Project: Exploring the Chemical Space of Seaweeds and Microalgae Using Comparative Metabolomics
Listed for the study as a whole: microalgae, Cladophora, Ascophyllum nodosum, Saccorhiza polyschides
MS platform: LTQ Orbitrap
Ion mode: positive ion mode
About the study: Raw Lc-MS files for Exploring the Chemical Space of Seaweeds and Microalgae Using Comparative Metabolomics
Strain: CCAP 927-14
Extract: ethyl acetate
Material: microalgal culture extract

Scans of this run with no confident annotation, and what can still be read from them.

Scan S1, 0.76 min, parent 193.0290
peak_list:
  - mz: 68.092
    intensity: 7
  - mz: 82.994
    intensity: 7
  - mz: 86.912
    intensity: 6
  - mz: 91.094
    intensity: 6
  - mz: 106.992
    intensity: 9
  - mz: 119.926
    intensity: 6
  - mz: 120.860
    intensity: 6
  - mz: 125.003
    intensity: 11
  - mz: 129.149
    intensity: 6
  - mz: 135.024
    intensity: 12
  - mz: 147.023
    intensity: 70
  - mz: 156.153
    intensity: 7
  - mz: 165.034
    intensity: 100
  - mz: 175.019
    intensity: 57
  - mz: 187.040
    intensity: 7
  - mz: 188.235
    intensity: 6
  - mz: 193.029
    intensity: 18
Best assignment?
Neutral losses: H2O to 175.019, CO to 165.034, CH2O2 to 147.023. No confident formula. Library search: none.

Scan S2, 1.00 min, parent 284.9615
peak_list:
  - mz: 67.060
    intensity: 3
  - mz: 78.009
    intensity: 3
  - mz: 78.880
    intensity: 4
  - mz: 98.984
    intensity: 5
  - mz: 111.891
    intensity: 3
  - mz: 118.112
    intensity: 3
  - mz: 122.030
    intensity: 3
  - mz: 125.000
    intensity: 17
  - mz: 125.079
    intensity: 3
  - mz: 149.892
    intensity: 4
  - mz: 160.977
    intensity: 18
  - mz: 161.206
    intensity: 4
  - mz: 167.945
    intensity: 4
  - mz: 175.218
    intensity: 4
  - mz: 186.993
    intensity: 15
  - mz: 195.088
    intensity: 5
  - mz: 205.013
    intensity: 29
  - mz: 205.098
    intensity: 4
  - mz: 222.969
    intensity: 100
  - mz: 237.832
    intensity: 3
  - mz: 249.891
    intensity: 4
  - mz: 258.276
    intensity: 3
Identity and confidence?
The ion is C6H13Cl3O4P+. This scan alone may not settle the call.

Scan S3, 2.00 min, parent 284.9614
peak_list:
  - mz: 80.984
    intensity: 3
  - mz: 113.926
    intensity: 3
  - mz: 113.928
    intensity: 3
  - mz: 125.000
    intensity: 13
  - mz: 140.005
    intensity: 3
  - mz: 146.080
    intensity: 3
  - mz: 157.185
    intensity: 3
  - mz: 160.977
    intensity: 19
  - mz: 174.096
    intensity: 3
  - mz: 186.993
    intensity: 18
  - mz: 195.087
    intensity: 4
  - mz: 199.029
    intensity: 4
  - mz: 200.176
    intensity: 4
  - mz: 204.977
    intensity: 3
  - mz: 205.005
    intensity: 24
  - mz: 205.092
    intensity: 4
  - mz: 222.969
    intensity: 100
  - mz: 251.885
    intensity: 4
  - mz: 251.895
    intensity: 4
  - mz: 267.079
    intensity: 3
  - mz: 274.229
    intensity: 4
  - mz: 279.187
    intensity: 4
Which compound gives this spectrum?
The ion is C6H13Cl3O4P+.

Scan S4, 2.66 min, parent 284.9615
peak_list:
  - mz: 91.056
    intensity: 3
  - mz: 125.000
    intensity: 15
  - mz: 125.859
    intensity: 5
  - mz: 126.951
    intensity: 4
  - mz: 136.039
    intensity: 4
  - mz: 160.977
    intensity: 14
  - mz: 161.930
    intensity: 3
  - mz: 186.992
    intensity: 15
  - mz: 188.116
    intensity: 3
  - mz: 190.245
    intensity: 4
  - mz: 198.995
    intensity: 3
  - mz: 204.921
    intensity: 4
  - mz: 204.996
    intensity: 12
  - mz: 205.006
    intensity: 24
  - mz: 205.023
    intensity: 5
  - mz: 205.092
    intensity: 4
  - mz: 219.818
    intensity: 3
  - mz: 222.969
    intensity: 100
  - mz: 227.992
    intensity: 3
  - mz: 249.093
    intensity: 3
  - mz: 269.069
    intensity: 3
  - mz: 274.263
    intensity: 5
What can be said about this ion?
The ion is C6H13Cl3O4P+. This scan alone may not settle the call.

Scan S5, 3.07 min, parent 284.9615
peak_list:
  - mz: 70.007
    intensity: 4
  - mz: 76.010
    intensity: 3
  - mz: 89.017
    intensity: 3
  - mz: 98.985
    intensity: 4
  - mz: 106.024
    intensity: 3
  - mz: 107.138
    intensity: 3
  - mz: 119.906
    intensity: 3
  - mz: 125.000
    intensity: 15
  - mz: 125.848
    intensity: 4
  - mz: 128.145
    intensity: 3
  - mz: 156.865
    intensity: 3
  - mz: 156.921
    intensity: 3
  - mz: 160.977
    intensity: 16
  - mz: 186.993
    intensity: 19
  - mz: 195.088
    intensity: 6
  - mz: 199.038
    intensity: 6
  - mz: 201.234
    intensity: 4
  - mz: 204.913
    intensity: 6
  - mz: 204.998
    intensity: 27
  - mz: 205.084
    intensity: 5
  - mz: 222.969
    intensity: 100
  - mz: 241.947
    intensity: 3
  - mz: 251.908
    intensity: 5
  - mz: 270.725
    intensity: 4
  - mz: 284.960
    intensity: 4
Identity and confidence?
The ion is C6H13Cl3O4P+. This scan alone may not settle the call.

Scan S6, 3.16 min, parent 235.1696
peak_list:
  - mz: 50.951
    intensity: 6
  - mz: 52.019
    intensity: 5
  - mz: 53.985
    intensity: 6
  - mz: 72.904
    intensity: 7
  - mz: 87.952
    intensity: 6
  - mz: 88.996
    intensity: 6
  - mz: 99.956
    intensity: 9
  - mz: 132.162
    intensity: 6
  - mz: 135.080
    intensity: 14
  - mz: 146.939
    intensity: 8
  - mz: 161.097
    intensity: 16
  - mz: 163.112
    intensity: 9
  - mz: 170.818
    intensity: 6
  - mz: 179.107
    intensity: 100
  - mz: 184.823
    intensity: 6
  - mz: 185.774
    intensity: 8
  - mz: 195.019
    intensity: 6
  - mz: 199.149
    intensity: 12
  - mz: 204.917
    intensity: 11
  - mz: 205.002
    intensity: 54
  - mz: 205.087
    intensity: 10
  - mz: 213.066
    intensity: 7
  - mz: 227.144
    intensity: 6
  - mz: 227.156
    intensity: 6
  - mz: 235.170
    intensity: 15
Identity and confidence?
Ion formula probably C15H23O2+. Confidence 0.80.
Possible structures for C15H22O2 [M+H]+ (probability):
Petasol, C=C(C)C1CC2(C)C(=CC1=O)CCC(O)C2C 0.16
not listed 0.84
Assigned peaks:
135.080 C9H11O+ loss of C6H12O
161.097 C11H13O+ loss of C4H10O
163.112 C11H15O+ loss of C4H8O
179.107 C11H15O2+ loss of C4H8
199.149 C15H19+ loss of 2 H2O
235.170 C15H23O2+ (precursor)

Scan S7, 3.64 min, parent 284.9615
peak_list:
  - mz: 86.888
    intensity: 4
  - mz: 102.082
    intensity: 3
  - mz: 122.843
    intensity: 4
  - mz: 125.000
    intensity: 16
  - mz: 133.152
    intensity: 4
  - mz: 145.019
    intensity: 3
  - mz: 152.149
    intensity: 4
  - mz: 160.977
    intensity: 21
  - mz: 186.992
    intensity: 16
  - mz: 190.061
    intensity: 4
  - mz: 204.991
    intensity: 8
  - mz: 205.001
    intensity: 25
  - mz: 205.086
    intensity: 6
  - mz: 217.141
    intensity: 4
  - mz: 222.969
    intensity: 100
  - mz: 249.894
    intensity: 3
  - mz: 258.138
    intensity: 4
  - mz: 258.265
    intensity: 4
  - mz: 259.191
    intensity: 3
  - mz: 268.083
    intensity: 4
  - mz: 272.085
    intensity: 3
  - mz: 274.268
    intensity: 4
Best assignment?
Likely Tris(2-chloroethyl) phosphate, O=P(OCCCl)(OCCCl)OCCCl (C6H12Cl3O4P, [M+H]+). This scan alone may not settle the call. Confidence 0.84.
Possible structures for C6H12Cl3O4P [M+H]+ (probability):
Tris(2-chloroethyl) phosphate, O=P(OCCCl)(OCCCl)OCCCl 0.84
not listed 0.16

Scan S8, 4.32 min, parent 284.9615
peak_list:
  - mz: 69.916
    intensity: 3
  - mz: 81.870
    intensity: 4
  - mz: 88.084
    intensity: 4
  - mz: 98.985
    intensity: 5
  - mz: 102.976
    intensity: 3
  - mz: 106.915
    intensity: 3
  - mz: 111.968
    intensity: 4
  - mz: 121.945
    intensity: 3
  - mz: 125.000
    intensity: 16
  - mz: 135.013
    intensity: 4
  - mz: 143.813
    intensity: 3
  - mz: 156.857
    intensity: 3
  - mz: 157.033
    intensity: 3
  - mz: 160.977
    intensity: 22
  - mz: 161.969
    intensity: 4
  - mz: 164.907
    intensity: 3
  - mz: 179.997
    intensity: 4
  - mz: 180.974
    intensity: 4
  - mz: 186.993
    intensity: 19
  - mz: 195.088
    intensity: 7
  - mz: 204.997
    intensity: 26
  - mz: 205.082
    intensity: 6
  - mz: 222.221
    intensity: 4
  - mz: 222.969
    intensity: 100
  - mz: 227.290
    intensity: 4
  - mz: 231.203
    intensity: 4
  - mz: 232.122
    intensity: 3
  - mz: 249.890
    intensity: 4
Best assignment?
Tentatively Tris(2-chloroethyl) phosphate, O=P(OCCCl)(OCCCl)OCCCl (C6H12Cl3O4P, [M+H]+).

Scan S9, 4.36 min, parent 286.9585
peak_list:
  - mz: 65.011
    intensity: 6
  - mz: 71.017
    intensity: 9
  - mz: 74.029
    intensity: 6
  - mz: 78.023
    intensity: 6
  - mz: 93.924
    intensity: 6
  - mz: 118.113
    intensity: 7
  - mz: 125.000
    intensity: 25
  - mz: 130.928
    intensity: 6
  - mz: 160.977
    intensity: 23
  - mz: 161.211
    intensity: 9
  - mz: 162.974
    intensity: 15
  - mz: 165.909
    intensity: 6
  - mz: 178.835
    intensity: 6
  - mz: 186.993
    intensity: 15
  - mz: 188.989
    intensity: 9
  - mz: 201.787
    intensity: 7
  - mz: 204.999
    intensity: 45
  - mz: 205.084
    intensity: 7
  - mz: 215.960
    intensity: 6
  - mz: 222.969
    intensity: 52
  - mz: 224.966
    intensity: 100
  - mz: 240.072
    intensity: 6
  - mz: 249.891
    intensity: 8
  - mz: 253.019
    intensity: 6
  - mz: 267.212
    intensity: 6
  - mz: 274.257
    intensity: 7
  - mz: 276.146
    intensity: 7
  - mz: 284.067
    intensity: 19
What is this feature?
Ion formula probably C6H13Cl3O4P+. What was isolated is the M+2 isotope of that ion.

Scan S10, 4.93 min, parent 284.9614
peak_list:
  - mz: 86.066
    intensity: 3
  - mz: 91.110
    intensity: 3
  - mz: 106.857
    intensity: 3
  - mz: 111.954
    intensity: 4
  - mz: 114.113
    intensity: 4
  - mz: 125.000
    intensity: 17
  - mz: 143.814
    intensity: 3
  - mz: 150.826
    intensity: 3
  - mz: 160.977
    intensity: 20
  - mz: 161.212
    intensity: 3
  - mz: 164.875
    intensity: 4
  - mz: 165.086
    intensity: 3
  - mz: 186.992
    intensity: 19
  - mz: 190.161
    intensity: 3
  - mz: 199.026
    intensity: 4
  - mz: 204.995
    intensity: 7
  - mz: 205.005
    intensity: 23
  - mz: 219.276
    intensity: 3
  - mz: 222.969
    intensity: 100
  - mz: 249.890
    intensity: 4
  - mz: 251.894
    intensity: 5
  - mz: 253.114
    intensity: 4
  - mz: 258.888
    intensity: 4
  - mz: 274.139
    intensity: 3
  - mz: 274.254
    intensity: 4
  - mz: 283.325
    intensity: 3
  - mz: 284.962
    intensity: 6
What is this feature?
The ion is C6H13Cl3O4P+. This scan alone may not settle the call.

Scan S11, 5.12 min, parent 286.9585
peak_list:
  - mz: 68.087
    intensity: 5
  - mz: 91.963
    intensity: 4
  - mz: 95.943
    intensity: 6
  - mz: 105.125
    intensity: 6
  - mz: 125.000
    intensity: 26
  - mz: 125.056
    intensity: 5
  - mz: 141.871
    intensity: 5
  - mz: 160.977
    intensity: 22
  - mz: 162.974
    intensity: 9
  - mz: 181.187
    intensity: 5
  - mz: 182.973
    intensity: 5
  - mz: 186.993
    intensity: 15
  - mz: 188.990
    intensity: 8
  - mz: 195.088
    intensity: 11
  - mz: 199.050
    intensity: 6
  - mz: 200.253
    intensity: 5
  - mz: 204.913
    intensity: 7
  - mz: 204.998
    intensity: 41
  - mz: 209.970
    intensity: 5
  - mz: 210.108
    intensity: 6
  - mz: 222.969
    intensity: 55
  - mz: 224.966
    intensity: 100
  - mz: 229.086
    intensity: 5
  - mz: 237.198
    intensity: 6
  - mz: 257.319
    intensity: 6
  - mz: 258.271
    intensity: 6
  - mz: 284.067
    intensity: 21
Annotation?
The ion is C6H13Cl3O4P+. What was isolated is the M+2 isotope of that ion.

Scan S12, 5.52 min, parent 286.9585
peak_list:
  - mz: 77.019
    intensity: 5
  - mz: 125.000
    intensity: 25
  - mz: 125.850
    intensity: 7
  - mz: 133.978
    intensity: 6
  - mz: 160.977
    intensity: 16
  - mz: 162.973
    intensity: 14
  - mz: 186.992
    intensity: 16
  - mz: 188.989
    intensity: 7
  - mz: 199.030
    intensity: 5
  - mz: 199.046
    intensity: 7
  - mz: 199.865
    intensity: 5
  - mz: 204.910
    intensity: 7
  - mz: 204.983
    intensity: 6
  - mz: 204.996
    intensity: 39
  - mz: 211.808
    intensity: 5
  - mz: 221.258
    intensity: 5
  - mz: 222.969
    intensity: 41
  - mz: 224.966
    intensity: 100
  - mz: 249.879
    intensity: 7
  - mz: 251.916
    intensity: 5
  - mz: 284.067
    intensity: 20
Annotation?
The ion is C6H13Cl3O4P+. What was isolated is the M+2 isotope of that ion.

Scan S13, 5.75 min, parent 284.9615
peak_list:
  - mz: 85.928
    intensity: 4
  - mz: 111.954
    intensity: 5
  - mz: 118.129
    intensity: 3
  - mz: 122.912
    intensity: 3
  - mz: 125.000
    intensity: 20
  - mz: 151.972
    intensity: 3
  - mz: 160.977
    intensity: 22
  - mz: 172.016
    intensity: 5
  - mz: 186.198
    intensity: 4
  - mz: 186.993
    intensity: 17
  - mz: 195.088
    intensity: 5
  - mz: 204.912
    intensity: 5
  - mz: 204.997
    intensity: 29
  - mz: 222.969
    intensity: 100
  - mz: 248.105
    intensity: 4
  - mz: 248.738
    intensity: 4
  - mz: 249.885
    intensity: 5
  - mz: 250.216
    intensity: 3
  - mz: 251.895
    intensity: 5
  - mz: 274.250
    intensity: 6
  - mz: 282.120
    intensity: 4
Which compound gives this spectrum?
The ion is C6H13Cl3O4P+. This scan alone may not settle the call.

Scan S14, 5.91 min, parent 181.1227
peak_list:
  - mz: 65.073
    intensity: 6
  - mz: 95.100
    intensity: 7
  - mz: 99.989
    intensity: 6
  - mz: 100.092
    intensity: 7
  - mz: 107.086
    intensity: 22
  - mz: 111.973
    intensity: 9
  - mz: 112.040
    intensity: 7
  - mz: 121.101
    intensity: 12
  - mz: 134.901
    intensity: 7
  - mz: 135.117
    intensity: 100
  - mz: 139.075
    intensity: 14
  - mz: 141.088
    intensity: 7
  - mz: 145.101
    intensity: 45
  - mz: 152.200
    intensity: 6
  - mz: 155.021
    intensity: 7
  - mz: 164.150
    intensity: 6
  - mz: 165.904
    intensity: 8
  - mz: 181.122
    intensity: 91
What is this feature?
Likely Dihydroactinidiolide, CC1(C)CCCC2(C)OC(=O)C=C12 (C11H16O2, [M+H]+). This scan alone may not settle the call. Confidence 0.76.
Possible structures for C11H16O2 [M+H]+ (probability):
Dihydroactinidiolide, CC1(C)CCCC2(C)OC(=O)C=C12 0.76
not listed 0.24
Assigned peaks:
107.086 C8H11+ loss of C3H6O2
121.101 C9H13+ loss of C2H4O2
135.117 C10H15+ loss of CH2O2
139.075 C8H11O2+ loss of C3H6
145.101 C11H13+ loss of 2 H2O
181.122 C11H17O2+ (precursor)

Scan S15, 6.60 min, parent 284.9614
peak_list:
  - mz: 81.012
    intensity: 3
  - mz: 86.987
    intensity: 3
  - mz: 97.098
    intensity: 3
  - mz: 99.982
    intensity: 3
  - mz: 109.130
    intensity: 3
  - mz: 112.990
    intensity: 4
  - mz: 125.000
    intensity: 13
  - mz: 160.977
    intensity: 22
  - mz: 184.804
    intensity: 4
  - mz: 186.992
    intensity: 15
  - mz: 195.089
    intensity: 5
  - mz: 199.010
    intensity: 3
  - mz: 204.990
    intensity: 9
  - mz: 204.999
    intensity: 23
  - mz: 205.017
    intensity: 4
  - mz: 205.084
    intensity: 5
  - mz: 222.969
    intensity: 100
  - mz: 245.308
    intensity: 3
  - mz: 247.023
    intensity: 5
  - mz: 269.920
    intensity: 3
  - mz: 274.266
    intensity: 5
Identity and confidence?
The ion is C6H13Cl3O4P+. This scan alone may not settle the call.
